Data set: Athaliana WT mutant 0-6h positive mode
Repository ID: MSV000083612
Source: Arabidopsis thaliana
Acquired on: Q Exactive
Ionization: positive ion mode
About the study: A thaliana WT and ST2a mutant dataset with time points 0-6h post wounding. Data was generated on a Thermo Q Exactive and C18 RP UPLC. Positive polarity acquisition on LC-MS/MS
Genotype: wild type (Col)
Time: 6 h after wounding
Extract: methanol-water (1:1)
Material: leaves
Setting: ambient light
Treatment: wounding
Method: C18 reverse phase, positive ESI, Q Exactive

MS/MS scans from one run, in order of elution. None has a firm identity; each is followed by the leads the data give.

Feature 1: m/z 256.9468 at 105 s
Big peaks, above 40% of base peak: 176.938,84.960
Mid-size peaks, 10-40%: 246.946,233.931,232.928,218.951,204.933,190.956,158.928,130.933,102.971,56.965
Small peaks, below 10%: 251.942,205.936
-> Reads as inorganic or metal-containing ion. Confidence 0.80.

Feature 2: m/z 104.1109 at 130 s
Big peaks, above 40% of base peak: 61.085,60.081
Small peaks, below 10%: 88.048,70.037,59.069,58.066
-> Formula: undetermined. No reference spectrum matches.

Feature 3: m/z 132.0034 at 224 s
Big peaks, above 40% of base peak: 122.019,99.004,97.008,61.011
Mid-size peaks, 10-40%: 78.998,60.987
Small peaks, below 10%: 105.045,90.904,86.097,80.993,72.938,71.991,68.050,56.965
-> Formula: undetermined. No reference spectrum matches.
